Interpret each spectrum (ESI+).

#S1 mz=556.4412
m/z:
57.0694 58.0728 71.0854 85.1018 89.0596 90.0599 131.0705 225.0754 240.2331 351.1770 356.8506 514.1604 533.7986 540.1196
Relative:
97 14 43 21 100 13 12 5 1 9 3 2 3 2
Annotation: [M+NH4]+ of C28H58O9; probably Octaethylene glycol monododecyl ether, CCCCCCCCCCCCOCCOCCOCCOCCOCCOCCOCCOCCO or a near isomer. Observed at 4.8 min.
Fragment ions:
- 131.0705 = C6H11O3+
- 89.0596 = C4H9O2+
- 85.1018 = C6H13+
- 71.0854 = C5H11+
- 57.0694 = C4H9+
Possible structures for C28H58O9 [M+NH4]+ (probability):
- Octaethylene glycol monododecyl ether, CCCCCCCCCCCCOCCOCCOCCOCCOCCOCCOCCOCCO (0.72)
- other (0.28)

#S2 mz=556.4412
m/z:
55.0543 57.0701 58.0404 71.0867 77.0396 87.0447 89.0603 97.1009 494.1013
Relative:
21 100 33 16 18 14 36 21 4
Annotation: Tentatively Octaethylene glycol monododecyl ether, CCCCCCCCCCCCOCCOCCOCCOCCOCCOCCOCCOCCO or a related isomer (C28H58O9, [M+NH4]+). Observed at 4.8 min.
Fragment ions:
- 97.1009 = C7H13+
- 89.0603 = C4H9O2+
- 87.0447 = C4H7O2+
- 57.0701 = C4H9+
- 55.0543 = C4H7+
Possible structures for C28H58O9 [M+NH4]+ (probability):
- Octaethylene glycol monododecyl ether, CCCCCCCCCCCCOCCOCCOCCOCCOCCOCCOCCOCCO (0.69)
- other (0.31)

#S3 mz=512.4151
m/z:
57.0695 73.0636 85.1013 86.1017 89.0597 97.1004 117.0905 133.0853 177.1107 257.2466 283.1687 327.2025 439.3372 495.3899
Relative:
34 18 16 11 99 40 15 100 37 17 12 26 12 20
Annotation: Tentatively Dodecylheptaglycol, CCCCCCCCCCCCOCCOCCOCCOCCOCCOCCOCCO or a related isomer (C26H54O8, [M+NH4]+). Observed at 4.8 min.
Fragment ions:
- 495.3899 = C26H55O8+ (loss of NH3)
- 327.2025 = C14H31O8+
- 257.2466 = C16H33O2+
- 133.0853 = C6H13O3+
- 117.0905 = C6H13O2+
- 97.1004 = C7H13+
- 89.0597 = C4H9O2+
- 85.1013 = C6H13+
- 57.0695 = C4H9+
Possible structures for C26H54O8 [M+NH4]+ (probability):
- Dodecylheptaglycol, CCCCCCCCCCCCOCCOCCOCCOCCOCCOCCOCCO (0.67)
- other (0.33)

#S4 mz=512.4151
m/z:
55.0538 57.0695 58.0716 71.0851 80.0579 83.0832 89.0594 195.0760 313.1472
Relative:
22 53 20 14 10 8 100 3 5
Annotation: Tentatively Dodecylheptaglycol, CCCCCCCCCCCCOCCOCCOCCOCCOCCOCCOCCO or a related isomer (C26H54O8, [M+NH4]+). Observed at 4.8 min.
Fragment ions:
- 89.0594 = C4H9O2+
- 71.0851 = C5H11+
- 57.0695 = C4H9+
- 55.0538 = C4H7+
Possible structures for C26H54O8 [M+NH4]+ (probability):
- Dodecylheptaglycol, CCCCCCCCCCCCOCCOCCOCCOCCOCCOCCOCCO (0.51)
- other (0.49)

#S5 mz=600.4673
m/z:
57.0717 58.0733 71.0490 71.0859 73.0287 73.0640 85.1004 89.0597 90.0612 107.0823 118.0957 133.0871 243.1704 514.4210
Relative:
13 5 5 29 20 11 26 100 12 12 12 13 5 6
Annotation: Tentatively Polidocanol, CCCCCCCCCCCCOCCOCCOCCOCCOCCOCCOCCOCCOCCO or a related isomer (C30H62O10, [M+NH4]+). A better scan would help confirm this. Observed at 4.8 min.
Fragment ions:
- 89.0597 = C4H9O2+
- 85.1004 = C6H13+
- 73.0640 = C4H9O+
- 73.0287 = C3H5O2+
- 71.0859 = C5H11+
- 71.0490 = C4H7O+
Possible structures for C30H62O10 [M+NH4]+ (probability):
- Polidocanol, CCCCCCCCCCCCOCCOCCOCCOCCOCCOCCOCCOCCOCCO (0.58)
- CCCCCCOCCOCCOCCOCCOCCOCCOCCOCCOCCOCCCCCC (0.03)
- CCCCCCCCCCCCC(O)COCCOCCOCCOCCOCCOCCOCCOCCO (0.03)
- other (0.36)

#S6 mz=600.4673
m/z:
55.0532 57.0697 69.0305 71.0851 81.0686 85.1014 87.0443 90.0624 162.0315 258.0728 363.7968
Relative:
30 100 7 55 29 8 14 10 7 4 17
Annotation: [M+NH4]+ of C30H62O10; probably Polidocanol, CCCCCCCCCCCCOCCOCCOCCOCCOCCOCCOCCOCCOCCO or a near isomer. Observed at 4.8 min.
Fragment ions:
- 87.0443 = C4H7O2+
- 85.1014 = C6H13+
- 71.0851 = C5H11+
- 57.0697 = C4H9+
- 55.0532 = C4H7+
Possible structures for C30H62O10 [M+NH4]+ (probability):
- Polidocanol, CCCCCCCCCCCCOCCOCCOCCOCCOCCOCCOCCOCCOCCO (0.76)
- CCCCCCCCCCOCCOCCOCCOCCOCCOCCOCCOCCOCCOCC (0.04)
- other (0.20)

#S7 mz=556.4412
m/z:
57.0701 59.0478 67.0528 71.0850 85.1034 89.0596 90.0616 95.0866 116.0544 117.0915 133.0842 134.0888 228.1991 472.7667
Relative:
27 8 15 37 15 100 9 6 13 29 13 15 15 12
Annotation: Likely formula C28H58O9 ([M+NH4]+, ion C28H62NO9+). Class: Organooxygen compounds. A better scan would help confirm this. Observed at 4.8 min.
Fragment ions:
- 117.0915 = C6H13O2+
- 89.0596 = C4H9O2+
- 71.0850 = C5H11+
- 57.0701 = C4H9+
Possible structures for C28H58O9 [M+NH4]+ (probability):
- Octaethylene glycol monododecyl ether, CCCCCCCCCCCCOCCOCCOCCOCCOCCOCCOCCOCCO (0.40)
- CCCCCCCCOCCOCCOCCOCCOCCOCCOCCOCCOCCCC (0.04)
- CCCCCCOCCOCCOCCOCCOCCOCCOCCOCCOCCCCCC (0.04)
- other (0.52)

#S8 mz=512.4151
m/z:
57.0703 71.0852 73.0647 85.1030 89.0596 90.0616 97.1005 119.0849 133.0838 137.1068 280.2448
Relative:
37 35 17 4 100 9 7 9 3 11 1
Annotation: Tentatively Dodecylheptaglycol, CCCCCCCCCCCCOCCOCCOCCOCCOCCOCCOCCO or a related isomer (C26H54O8, [M+NH4]+). Observed at 4.8 min.
Fragment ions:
- 119.0849 = C9H11+
- 97.1005 = C7H13+
- 89.0596 = C4H9O2+
- 73.0647 = C4H9O+
- 71.0852 = C5H11+
- 57.0703 = C4H9+
Possible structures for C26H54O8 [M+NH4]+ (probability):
- Dodecylheptaglycol, CCCCCCCCCCCCOCCOCCOCCOCCOCCOCCOCCO (0.52)
- other (0.48)

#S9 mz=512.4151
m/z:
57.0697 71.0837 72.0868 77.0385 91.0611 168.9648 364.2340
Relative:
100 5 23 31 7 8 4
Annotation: Likely formula C26H54O8 ([M+NH4]+, ion C26H58NO8+). A better scan would help confirm this. Observed at 4.8 min.
Fragment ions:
- 77.0385 = C6H5+
- 57.0697 = C4H9+
Possible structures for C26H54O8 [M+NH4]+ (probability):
- Dodecylheptaglycol, CCCCCCCCCCCCOCCOCCOCCOCCOCCOCCOCCO (0.31)
- CCCCCCCCOCCOCCOCCOCCOCCOCCOCCOCCCC (0.04)
- other (0.65)

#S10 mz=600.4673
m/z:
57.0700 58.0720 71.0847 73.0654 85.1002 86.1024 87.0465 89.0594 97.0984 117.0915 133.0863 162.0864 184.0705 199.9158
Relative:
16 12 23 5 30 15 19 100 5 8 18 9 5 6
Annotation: Polidocanol, CCCCCCCCCCCCOCCOCCOCCOCCOCCOCCOCCOCCOCCO or a close isomer (C30H62O10, [M+NH4]+). Class: Organooxygen compounds. A better scan would help confirm this. Observed at 4.8 min.
Fragment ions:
- 133.0863 = C6H13O3+
- 117.0915 = C6H13O2+
- 89.0594 = C4H9O2+
- 85.1002 = C6H13+
- 73.0654 = C4H9O+
- 71.0847 = C5H11+
- 57.0700 = C4H9+
Possible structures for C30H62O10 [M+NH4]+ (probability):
- Polidocanol, CCCCCCCCCCCCOCCOCCOCCOCCOCCOCCOCCOCCOCCO (0.39)
- CCCCCCCCOCCOCCOCCOCCOCCOCCOCCOCCOCCOCCCC (0.08)
- CCCCCCOCCOCCOCCOCCOCCOCCOCCOCCOCCOCCCCCC (0.03)
- CCCCCCCCCCCCC(O)COCCOCCOCCOCCOCCOCCOCCOCCO (0.03)
- CCCCCCCCCCOCCOCCOCCOCCOCCOCCOCCOCCOCCOCC (0.03)
- other (0.44)

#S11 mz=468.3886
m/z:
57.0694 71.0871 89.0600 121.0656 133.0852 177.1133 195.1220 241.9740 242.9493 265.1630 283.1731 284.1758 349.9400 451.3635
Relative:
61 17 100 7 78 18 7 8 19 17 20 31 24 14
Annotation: Tentatively Hexaethylene glycol monododecyl ether, CCCCCCCCCCCCOCCOCCOCCOCCOCCOCCO or a related isomer (C24H50O7, [M+NH4]+). A better scan would help confirm this. Observed at 4.8 min.
Fragment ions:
- 451.3635 = C24H51O7+ (loss of NH3)
- 195.1220 = C8H19O5+
- 121.0656 = C8H9O+
- 57.0694 = C4H9+
Possible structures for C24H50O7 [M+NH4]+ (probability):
- Hexaethylene glycol monododecyl ether, CCCCCCCCCCCCOCCOCCOCCOCCOCCOCCO (0.50)
- other (0.50)

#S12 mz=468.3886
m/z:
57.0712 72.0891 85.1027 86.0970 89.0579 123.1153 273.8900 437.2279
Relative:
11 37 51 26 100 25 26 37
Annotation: The ion is C24H54NO7+. A better scan would help confirm this. Much of the strong signal is not assigned to this ion. Observed at 4.8 min.

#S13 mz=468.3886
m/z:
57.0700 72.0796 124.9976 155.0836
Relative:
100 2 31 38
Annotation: Ion formula probably C24H54NO7+. A better scan would help confirm this. Observed at 4.8 min.
Fragment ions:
- 57.0700 = C4H9+
Possible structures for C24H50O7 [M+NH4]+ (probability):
- Hexaethylene glycol monododecyl ether, CCCCCCCCCCCCOCCOCCOCCOCCOCCOCCO (0.18)
- other (0.82)

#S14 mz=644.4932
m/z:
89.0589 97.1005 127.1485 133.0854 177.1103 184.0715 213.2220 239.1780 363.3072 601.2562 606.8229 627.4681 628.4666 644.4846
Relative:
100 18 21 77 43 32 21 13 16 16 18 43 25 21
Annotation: Mass differences fit NH3 to 627.4681. Low-mass fragments fit 127.1485 C9H19+, 97.1005 C7H13+, 89.0589 C4H9O2+. Possible markers: 89.0589 (polyethylene glycol unit). Observed at 4.8 min.

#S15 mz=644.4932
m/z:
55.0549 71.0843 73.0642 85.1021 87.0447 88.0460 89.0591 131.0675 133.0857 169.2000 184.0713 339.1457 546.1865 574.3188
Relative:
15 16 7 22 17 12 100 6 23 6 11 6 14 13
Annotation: Likely formula C32H66O11 ([M+NH4]+, ion C32H70NO11+). A better scan would help confirm this. Observed at 4.8 min.
Fragment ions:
- 133.0857 = C6H13O3+
- 89.0591 = C4H9O2+
- 87.0447 = C4H7O2+
- 73.0642 = C4H9O+
- 55.0549 = C4H7+
Possible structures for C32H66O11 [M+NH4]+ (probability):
- CCCCCCCCCCCCOCCOCCOCCOCCOCCOCCOCCOCCOCCOCCO (0.46)
- other (0.54)

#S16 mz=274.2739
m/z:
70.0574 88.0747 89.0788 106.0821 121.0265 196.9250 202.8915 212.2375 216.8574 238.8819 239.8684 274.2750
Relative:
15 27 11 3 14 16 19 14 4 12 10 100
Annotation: Ion formula probably C16H36NO2+. Observed at 4.8 min.

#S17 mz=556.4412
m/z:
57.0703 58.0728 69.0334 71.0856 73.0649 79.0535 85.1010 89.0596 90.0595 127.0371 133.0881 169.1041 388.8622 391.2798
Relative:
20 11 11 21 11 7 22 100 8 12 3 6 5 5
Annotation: [M+NH4]+ of C28H58O9; probably Octaethylene glycol monododecyl ether, CCCCCCCCCCCCOCCOCCOCCOCCOCCOCCOCCOCCO or a near isomer. Class: Organooxygen compounds. Observed at 4.8 min.
Fragment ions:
- 89.0596 = C4H9O2+
- 85.1010 = C6H13+
- 79.0535 = C6H7+
- 73.0649 = C4H9O+
- 71.0856 = C5H11+
- 69.0334 = C4H5O+
- 57.0703 = C4H9+
Possible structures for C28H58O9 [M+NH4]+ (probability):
- Octaethylene glycol monododecyl ether, CCCCCCCCCCCCOCCOCCOCCOCCOCCOCCOCCOCCO (0.70)
- other (0.30)

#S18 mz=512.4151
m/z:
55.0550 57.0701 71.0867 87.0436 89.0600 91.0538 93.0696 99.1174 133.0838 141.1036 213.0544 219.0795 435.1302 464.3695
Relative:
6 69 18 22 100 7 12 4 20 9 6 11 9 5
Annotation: Tentatively Dodecylheptaglycol, CCCCCCCCCCCCOCCOCCOCCOCCOCCOCCOCCO or a related isomer (C26H54O8, [M+NH4]+). Observed at 4.8 min.
Fragment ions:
- 99.1174 = C7H15+
- 93.0696 = C7H9+
- 91.0538 = C7H7+
- 89.0600 = C4H9O2+
- 87.0436 = C4H7O2+
- 57.0701 = C4H9+
- 55.0550 = C4H7+
Possible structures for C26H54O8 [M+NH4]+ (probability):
- Dodecylheptaglycol, CCCCCCCCCCCCOCCOCCOCCOCCOCCOCCOCCO (0.69)
- other (0.31)

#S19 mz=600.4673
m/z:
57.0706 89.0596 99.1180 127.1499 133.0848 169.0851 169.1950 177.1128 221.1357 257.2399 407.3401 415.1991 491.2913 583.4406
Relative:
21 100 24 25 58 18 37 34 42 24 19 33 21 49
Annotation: Tentatively Polidocanol, CCCCCCCCCCCCOCCOCCOCCOCCOCCOCCOCCOCCOCCO or a related isomer (C30H62O10, [M+NH4]+). Observed at 4.8 min.

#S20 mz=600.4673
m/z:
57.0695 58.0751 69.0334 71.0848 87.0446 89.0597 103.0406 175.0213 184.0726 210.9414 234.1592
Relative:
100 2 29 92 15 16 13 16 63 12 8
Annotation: Low-mass fragments fit 89.0597 C4H9O2+, 87.0446 C4H7O2+, 71.0848 C5H11+, 57.0695 C4H9+. Possible markers: 89.0597 (polyethylene glycol unit). Observed at 4.8 min.

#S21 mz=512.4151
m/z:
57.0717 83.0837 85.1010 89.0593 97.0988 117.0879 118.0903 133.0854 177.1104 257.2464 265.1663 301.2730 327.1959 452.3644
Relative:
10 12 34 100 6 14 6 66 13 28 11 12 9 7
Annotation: Likely formula C26H54O8 ([M+NH4]+, ion C26H58NO8+). A better scan would help confirm this. Observed at 4.8 min.
Fragment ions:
- 257.2464 = C16H33O2+
- 133.0854 = C6H13O3+
- 89.0593 = C4H9O2+
- 85.1010 = C6H13+
Possible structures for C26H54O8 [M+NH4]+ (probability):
- Dodecylheptaglycol, CCCCCCCCCCCCOCCOCCOCCOCCOCCOCCOCCO (0.35)
- other (0.65)

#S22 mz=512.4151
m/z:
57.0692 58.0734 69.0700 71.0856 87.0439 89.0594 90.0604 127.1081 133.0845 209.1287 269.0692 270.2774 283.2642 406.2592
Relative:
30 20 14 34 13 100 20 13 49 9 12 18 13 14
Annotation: Likely formula C26H54O8 ([M+NH4]+, ion C26H58NO8+). A better scan would help confirm this. Observed at 4.8 min.
Fragment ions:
- 89.0594 = C4H9O2+
- 87.0439 = C4H7O2+
- 71.0856 = C5H11+
- 69.0700 = C5H9+
- 57.0692 = C4H9+
Possible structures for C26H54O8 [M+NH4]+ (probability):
- Dodecylheptaglycol, CCCCCCCCCCCCOCCOCCOCCOCCOCCOCCOCCO (0.35)
- other (0.65)

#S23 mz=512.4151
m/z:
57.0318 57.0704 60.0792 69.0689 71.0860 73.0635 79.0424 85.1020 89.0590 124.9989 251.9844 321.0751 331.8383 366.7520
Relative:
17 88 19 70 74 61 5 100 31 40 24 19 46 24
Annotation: [M+NH4]+ of C26H54O8; probably Dodecylheptaglycol, CCCCCCCCCCCCOCCOCCOCCOCCOCCOCCOCCO or a near isomer. Observed at 4.8 min.
Fragment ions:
- 89.0590 = C4H9O2+
- 85.1020 = C6H13+
- 71.0860 = C5H11+
- 69.0689 = C5H9+
- 57.0704 = C4H9+
Possible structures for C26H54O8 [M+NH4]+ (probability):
- Dodecylheptaglycol, CCCCCCCCCCCCOCCOCCOCCOCCOCCOCCOCCO (0.72)
- other (0.28)

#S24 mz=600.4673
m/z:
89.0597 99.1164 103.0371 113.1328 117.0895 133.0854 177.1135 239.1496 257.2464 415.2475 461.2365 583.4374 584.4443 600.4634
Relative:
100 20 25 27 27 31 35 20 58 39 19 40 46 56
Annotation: Low-mass fragments fit 113.1328 C8H17+, 99.1164 C7H15+, 89.0597 C4H9O2+. Possible markers: 89.0597 (polyethylene glycol unit). Observed at 4.8 min.

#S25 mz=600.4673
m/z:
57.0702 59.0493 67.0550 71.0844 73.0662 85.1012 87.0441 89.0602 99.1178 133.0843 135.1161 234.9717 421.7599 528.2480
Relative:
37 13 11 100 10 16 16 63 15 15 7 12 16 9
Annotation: [M+NH4]+ of C30H62O10; probably Polidocanol, CCCCCCCCCCCCOCCOCCOCCOCCOCCOCCOCCOCCOCCO or a near isomer. Observed at 4.8 min.

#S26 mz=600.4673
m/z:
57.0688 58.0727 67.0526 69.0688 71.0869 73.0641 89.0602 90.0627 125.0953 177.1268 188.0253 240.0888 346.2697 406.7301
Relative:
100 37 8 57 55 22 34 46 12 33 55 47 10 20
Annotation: The ion is C30H66NO10+. Observed at 4.8 min.

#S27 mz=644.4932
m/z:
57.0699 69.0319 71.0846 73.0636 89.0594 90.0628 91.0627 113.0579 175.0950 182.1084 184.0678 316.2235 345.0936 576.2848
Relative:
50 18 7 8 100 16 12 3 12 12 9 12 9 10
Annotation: [M+NH4]+ of C32H66O11; probably CCCCCCCCCCCCOCCOCCOCCOCCOCCOCCOCCOCCOCCOCCO or a near isomer. Observed at 4.9 min.
Fragment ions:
- 182.1084 = C14H14+•
- 89.0594 = C4H9O2+
- 71.0846 = C5H11+
- 57.0699 = C4H9+
Possible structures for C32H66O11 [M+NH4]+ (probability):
- CCCCCCCCCCCCOCCOCCOCCOCCOCCOCCOCCOCCOCCOCCO (0.72)
- other (0.28)

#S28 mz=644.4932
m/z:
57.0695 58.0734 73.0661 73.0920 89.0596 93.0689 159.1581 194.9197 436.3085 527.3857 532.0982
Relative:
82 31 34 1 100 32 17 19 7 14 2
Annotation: Tentatively CCCCCCCCCCCCOCCOCCOCCOCCOCCOCCOCCOCCOCCOCCO or a related isomer (C32H66O11, [M+NH4]+). A better scan would help confirm this. Observed at 4.9 min.
Fragment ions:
- 93.0689 = C7H9+
- 89.0596 = C4H9O2+
- 57.0695 = C4H9+
Possible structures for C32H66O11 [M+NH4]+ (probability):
- CCCCCCCCCCCCOCCOCCOCCOCCOCCOCCOCCOCCOCCOCCO (0.62)
- CCCCCCOCCOCCOCCOCCOCCOCCOCCOCCOCCOCCOCCCCCC (0.03)
- other (0.35)

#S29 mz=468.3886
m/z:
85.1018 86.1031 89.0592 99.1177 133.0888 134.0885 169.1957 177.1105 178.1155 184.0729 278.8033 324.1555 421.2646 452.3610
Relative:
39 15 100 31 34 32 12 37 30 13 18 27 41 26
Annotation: Ion formula probably C24H54NO7+. Observed at 4.9 min.

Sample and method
Sample origin: Tunicata
Instrument: 6545 Q-TOF LC/MS
Study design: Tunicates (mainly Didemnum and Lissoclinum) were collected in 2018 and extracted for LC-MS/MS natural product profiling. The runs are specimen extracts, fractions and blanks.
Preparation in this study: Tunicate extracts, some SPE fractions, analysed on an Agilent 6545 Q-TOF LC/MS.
Method: Agilent 6545 Q-TOF LC/MS
Material: tunicate
Data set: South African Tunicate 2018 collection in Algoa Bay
